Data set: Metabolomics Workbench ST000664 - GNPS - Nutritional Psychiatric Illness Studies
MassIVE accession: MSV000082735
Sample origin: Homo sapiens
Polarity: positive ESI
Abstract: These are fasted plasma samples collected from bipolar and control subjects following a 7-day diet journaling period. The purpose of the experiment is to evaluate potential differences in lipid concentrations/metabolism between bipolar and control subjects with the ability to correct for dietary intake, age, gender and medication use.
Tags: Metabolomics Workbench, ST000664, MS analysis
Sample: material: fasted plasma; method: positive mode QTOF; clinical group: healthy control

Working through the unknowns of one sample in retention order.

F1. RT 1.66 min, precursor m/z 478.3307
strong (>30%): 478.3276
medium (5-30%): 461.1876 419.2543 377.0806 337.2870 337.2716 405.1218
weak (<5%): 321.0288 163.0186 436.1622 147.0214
Tentative composition C24H49NO6P+. Another ion of the same compound would help confirm this.

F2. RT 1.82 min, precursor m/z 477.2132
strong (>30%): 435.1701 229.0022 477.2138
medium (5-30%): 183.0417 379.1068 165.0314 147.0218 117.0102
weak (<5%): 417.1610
Tentative composition C22H39O7P2+. Class: Benzene and substituted derivatives.
Annotated peaks: 147.0218 = C5H8O3P+ | 165.0314 = C5H10O4P+ | 229.0022 = C5H11O6P2+ | 379.1068 = C15H25O7P2+ (C7H14 lost) | 417.1610 = C19H31O6P2+ (C3H8O lost) | 435.1701 = C19H33O7P2+ (C3H6 lost) | 477.2138 = C22H39O7P2+ precursor

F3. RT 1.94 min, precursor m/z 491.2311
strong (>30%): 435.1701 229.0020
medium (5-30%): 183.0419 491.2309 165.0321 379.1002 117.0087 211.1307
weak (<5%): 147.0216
Tentative composition C23H41O7P2+. Class: Benzene and substituted derivatives.
Annotated peaks: 147.0216 = C5H8O3P+ | 165.0321 = C5H10O4P+ | 229.0020 = C5H11O6P2+ | 435.1701 = C19H33O7P2+ (C4H8 lost) | 491.2309 = C23H41O7P2+ precursor

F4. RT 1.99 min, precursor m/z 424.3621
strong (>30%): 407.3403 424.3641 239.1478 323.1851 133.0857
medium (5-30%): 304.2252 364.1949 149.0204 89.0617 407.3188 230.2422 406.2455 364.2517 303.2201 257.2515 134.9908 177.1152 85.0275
[M+NH4]+ of C22H46O6; a weak lead is Laureth-5, CCCCCCCCCCCCOCCOCCOCCOCCOCCO or something close to it.
Annotated peaks: 85.0275 = C4H5O2+ | 239.1478 = C10H23O6+ | 407.3403 = C22H47O6+ (NH3 lost) | 424.3641 = C22H50NO6+ precursor
Chance of each structure for C22H46O6 [M+NH4]+: 0.70 Laureth-5, CCCCCCCCCCCCOCCOCCOCCOCCOCCO | 0.30 none of these

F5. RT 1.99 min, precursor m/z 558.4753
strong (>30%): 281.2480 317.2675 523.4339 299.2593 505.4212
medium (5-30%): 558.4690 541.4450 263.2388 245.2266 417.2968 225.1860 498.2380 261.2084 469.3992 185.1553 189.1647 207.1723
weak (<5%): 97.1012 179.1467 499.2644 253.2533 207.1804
Tentative composition C32H64NO6+.
Annotated peaks: 97.1012 = C7H13+ | 185.1553 = C11H21O2+ | 189.1647 = C14H21+ | 225.1860 = C14H25O2+ | 245.2266 = C18H29+ | 253.2533 = C17H33O+ | 261.2084 = C14H29O4+ | 263.2388 = C18H31O+ | 281.2480 = C18H33O2+ | 299.2593 = C18H35O3+ | 317.2675 = C18H37O4+ | 523.4339 = C32H59O5+ (H2O + NH3 lost) | 541.4450 = C32H61O6+ (NH3 lost) | 558.4690 = C32H64NO6+ precursor

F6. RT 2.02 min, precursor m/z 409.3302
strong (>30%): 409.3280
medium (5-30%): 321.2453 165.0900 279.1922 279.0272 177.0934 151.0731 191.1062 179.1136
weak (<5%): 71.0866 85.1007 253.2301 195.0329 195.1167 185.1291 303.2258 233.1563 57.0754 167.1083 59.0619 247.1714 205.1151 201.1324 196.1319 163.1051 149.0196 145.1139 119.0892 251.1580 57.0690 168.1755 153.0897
Fragments with one fitting formula: 167.1083 C10H15O2+, 85.1007 C6H13+, 71.0866 C5H11+, 57.0690 C4H9+.

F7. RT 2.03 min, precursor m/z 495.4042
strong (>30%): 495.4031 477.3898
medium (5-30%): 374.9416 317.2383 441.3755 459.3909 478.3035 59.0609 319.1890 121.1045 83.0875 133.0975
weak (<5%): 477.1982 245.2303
Tentative composition C30H55O5+.

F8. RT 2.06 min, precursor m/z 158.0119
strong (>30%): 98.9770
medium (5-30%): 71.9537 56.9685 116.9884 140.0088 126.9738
Reads as inorganic or metal-containing ion.

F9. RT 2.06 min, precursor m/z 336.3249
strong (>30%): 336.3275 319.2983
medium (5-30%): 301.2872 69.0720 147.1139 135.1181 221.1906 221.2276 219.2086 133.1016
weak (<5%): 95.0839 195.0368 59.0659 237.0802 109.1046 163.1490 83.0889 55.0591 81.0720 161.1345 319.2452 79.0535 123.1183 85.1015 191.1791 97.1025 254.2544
Tentative composition C22H42NO+.
Annotated peaks: 79.0535 = C6H7+ | 85.1015 = C6H13+ | 97.1025 = C7H13+ | 123.1183 = C9H15+ | 133.1016 = C10H13+ | 135.1181 = C10H15+ | 163.1490 = C12H19+ | 191.1791 = C14H23+ | 221.1906 = C15H25O+ | 221.2276 = C16H29+ | 301.2872 = C22H37+ (H2O + NH3 lost) | 319.2983 = C22H39O+ (NH3 lost) | 336.3275 = C22H42NO+ precursor

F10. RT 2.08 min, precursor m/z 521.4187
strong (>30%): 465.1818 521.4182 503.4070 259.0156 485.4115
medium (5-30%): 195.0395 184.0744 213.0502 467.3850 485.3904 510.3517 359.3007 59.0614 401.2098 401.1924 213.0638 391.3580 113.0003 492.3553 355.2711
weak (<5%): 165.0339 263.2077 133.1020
Tentative composition C32H57O5+. A better scan would help confirm this.

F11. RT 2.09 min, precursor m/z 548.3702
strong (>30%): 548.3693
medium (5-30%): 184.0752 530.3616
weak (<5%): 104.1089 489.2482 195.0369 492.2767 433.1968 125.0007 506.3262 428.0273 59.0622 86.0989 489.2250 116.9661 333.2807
Probably LPC 20:2, C28H54NO7P, as [M+H]+.
Annotated peaks: 125.0007 = C2H6O4P+ | 333.2807 = C22H37O2+ | 506.3262 = C25H49NO7P+ (C3H6 lost) | 530.3616 = C28H53NO6P+ (H2O lost) | 548.3693 = C28H55NO7P+ precursor

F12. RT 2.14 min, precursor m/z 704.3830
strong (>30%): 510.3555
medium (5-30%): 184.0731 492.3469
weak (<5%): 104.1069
Ranked ion formulas (unconfirmed): C34H58NO14+ 0.14.

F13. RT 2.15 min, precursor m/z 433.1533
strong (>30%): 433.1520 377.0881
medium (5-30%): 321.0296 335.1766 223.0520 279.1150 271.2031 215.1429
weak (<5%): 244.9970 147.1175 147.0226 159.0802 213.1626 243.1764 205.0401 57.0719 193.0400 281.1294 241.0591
Mass differences fit H3PO4 to 335.1766. Fragments with one fitting formula: 147.1175 C11H15+.

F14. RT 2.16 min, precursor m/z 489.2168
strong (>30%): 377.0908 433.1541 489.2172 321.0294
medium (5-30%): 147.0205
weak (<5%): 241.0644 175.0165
Tentative composition C23H39O7P2+. Another ion of the same compound would help confirm this.
Annotated peaks: 147.0205 = C5H8O3P+ | 175.0165 = C6H8O4P+ | 321.0294 = C11H15O7P2+ | 377.0908 = C15H23O7P2+ | 433.1541 = C19H31O7P2+ (C4H8 lost) | 489.2172 = C23H39O7P2+ precursor

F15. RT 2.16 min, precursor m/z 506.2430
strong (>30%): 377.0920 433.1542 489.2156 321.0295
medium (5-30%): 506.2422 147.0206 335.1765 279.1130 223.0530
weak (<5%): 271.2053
Ion C23H42NO7P2+, likely [M+NH4]+ of C23H38O7P2; structure open.
Annotated peaks: 147.0206 = C5H8O3P+ | 271.2053 = C19H27O+ | 321.0295 = C11H15O7P2+ | 377.0920 = C15H23O7P2+ | 433.1542 = C19H31O7P2+ (C4H11N lost) | 489.2156 = C23H39O7P2+ (NH3 lost) | 506.2422 = C23H42NO7P2+ precursor
Chance of each structure for C23H38O7P2 [M+NH4]+: 0.18 CC(C)(C)c1cc(C(C)(C)C)c(OP2OCC3(CO2)COP(=O)(O)OC3)c(C(C)(C)C)c1 (in silico) | 0.82 none of these

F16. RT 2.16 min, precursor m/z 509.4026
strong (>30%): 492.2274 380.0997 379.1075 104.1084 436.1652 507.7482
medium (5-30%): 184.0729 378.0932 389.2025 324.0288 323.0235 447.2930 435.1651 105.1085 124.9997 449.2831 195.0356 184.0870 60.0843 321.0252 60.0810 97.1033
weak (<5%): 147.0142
The ion is C27H57O8+. Another ion of the same compound would help confirm this.
